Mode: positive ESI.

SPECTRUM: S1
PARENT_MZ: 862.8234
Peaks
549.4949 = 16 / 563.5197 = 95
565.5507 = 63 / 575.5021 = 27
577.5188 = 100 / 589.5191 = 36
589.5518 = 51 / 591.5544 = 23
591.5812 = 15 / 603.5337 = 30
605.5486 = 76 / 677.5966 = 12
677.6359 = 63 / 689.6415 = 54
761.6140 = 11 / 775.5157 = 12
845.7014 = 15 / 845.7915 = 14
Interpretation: Peaks explained: 689.6415 C45H85O4+, 605.5486 C39H73O4+, 589.5518 C39H73O3+, 577.5188 C37H69O4+. Ion formula probably C55H108NO5+. RT 11.1 min.

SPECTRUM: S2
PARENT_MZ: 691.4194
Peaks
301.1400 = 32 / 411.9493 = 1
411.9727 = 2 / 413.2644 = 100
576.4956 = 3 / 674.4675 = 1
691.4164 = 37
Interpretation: Ion formula probably C40H60NaO8+. Estimated probability 0.65. RT 11.1 min.

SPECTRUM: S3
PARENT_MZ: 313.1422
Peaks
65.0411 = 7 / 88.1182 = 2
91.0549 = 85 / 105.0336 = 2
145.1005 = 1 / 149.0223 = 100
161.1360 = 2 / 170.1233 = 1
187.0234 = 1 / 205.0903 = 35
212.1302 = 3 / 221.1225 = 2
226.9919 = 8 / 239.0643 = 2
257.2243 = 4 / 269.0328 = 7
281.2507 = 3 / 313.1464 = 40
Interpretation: Likely Benzyl butyl phthalate, CCCCOC(=O)c1ccccc1C(=O)OCc1ccccc1 or a close isomer (C19H20O4, [M+H]+). This scan alone may not settle the call. Estimated probability 0.83. RT 11.2 min.
Candidates for C19H20O4 [M+H]+, with the chance of each: Benzyl butyl phthalate, CCCCOC(=O)c1ccccc1C(=O)OCc1ccccc1, p=0.83; other, p=0.17

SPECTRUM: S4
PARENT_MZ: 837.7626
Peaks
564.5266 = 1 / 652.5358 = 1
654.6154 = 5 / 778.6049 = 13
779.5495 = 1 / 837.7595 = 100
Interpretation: Ion formula probably C51H101N2O6+. Another ion of the same compound would help confirm this. RT 11.2 min.

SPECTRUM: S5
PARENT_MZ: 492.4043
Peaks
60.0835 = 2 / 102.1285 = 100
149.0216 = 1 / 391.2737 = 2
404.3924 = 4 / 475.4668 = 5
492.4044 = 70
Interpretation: Ion formula probably C30H54NO4+. Estimated probability 0.81. RT 11.2 min.

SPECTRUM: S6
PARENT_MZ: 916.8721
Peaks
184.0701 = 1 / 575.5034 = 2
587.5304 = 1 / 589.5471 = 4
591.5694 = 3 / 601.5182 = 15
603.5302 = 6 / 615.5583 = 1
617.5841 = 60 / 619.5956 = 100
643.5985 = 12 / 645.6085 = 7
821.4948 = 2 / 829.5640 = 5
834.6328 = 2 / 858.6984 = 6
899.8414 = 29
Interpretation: Ion formula probably C59H114NO5+. This scan alone may not settle the call. RT 11.3 min.

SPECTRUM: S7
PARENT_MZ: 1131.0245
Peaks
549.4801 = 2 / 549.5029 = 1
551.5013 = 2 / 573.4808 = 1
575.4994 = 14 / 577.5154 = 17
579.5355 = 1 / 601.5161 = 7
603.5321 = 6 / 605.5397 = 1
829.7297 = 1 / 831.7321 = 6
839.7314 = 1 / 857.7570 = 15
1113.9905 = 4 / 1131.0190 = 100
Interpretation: Peaks explained: 857.7570 C55H101O6+, 839.7314 C51H99O8+. Composition C71H136NO8+; not identified further. RT 11.4 min.

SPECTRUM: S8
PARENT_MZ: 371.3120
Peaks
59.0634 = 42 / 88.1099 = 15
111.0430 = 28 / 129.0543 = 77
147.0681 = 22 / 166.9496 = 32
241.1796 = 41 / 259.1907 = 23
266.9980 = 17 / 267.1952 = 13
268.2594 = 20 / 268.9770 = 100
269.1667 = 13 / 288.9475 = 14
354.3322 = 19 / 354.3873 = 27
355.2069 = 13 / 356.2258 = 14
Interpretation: Ion formula probably C22H43O4+. This scan alone may not settle the call. RT 11.4 min.

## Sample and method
Organism: Mus musculus
Sample: strain: C57BL/6; treatment: high-fat diet, diet reversed to control; material: sciatic nerve; time: 24 weeks of age
Data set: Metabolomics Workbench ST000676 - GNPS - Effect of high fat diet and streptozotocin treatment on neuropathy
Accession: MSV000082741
